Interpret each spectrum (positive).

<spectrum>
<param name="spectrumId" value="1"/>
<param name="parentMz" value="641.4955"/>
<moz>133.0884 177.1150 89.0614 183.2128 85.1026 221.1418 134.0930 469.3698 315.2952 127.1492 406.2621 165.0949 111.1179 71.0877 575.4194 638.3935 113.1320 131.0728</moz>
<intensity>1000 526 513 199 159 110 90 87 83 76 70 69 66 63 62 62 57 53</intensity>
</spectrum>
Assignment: Low-mass fragments fit 127.1492 C9H19+, 113.1320 C8H17+, 111.1179 C8H15+, 85.1026 C6H13+. No formula scored well. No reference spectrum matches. Elutes at 443 s.

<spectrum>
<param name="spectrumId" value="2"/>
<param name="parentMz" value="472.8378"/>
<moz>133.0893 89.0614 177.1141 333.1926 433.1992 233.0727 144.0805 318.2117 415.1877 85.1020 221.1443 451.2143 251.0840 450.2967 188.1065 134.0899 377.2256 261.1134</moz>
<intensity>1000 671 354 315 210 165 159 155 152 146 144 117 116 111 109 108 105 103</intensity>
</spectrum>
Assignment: Low-mass fragments fit 89.0614 C4H9O2+, 85.1020 C6H13+. Commonly read as 89.0614 (polyethylene glycol unit), though other structures fit. No formula scored well. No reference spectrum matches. Elutes at 440 s.

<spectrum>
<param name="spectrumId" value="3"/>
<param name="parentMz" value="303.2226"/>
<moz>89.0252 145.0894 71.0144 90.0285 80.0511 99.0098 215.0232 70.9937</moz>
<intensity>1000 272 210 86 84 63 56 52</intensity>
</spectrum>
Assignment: Low-mass fragments fit 80.0511 C5H6N+, 71.0144 C3H3O2+. No formula scored well. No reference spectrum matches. Elutes at 447 s.

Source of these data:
Source: Homo sapiens
MS platform: maXis
Preparation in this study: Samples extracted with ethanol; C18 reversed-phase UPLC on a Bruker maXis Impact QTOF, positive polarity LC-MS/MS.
Material: feces
Clinical group: healthy late preterm infant
Method: C18 RP-UPLC maXis Impact positive mode
Tags: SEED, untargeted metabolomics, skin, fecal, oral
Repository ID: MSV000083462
